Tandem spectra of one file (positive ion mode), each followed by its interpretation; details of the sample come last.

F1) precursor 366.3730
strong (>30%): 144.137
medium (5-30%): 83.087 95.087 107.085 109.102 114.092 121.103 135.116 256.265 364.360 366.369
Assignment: Likely the lipid FA 24:1 amide (C24H47NO, [M+H]+). A better scan would help confirm this. (p = 0.75). Retention time: 10.3 min.
Peak assignments: m/z 107.085 C8H11+ | m/z 114.092 C6H12NO+ | m/z 135.116 C10H15+ | m/z 144.137 C8H18NO+ | m/z 256.265 C16H34NO+ (loss of C8H14) | m/z 366.369 C24H48NO+ (precursor)

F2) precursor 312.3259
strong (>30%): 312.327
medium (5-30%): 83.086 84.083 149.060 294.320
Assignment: Ion formula C20H42NO+; adduct and structure open. Retention time: 10.5 min.

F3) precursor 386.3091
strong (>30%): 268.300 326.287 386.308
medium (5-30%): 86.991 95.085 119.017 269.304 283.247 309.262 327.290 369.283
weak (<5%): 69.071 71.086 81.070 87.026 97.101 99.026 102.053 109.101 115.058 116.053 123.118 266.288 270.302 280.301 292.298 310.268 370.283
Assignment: Precursor loses NH3 to 369.283, C2H4O2 to 326.287. Low-mass fragments fit 95.085 C7H11+. Ranked ion formulas (unconfirmed): C22H44NO2S+ (74% of fragment height). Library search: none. Retention time: 10.5 min.

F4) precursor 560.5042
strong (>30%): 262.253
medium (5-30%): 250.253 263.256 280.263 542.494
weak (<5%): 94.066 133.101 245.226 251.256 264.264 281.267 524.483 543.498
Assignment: A weak lead: Cer 36:4;O2, C36H65NO3, [M+H]+. (p = 0.51). Retention time: 10.6 min.
Peak assignments: m/z 250.253 C17H32N+ | m/z 262.253 C18H32N+ | m/z 280.263 C18H34NO+ | m/z 542.494 C36H64NO2+ (loss of H2O)

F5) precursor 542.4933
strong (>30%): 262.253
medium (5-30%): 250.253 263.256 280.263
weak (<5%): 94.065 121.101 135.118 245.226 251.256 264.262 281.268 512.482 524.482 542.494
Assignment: A weak lead: Cer 36:4;O2, C36H65NO3, [M+H-H2O]+. (p = 0.61). Retention time: 10.6 min.
Peak assignments: m/z 250.253 C17H32N+ | m/z 262.253 C18H32N+ | m/z 280.263 C18H34NO+ | m/z 542.494 C36H64NO2+ (precursor)

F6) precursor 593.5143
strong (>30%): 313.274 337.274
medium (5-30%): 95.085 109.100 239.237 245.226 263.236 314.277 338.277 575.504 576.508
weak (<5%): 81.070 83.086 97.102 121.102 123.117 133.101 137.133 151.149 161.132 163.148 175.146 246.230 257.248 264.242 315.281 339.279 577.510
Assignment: Ion formula probably C37H69O5+. Retention time: 10.6 min.
Peak assignments: m/z 95.085 C7H11+ | m/z 109.100 C8H13+ | m/z 123.117 C9H15+ | m/z 239.237 C16H31O+ | m/z 245.226 C18H29+ | m/z 257.248 C16H33O2+ | m/z 263.236 C18H31O+ | m/z 313.274 C19H37O3+ | m/z 337.274 C21H37O3+ | m/z 575.504 C37H67O4+ (loss of H2O)

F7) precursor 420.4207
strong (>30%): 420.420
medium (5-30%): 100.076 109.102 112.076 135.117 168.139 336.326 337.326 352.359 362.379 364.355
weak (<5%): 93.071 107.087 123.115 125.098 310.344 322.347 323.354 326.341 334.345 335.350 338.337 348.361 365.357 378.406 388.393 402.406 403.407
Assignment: Precursor loses C5H8 to 352.359. Low-mass fragments fit 135.117 C10H15+, 112.076 C6H10NO+, 109.102 C8H13+, 93.071 C7H9+. No formula scored well. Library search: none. Retention time: 10.7 min.

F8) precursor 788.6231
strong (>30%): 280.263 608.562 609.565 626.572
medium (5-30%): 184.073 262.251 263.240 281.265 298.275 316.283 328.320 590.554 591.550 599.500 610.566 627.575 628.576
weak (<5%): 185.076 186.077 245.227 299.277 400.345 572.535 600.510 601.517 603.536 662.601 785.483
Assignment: A weak lead: HexCer 38:1;O4, C44H85NO10, [M+H]+. (p = 0.62). Retention time: 10.8 min.
Peak assignments: m/z 184.073 C9H12O4+• | m/z 280.263 C18H34NO+ | m/z 298.275 C18H36NO2+ | m/z 328.320 C20H42NO2+ | m/z 590.554 C38H72NO3+ (loss of C6H14O7) | m/z 591.550 C42H71O+ (loss of C2H15NO9) | m/z 608.562 C38H74NO4+ (loss of C6H12O6) | m/z 626.572 C38H76NO5+ (loss of C6H10O5)

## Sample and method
Source given for the study: food metagenome
Mass spectrometer: maXis
Preparation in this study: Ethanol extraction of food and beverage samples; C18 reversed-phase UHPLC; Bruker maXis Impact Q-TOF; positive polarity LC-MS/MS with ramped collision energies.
Material: food and beverage
Method: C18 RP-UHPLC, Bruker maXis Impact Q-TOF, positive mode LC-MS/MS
Extract: ethanol
Dataset: Global Foodomics dataset 3500
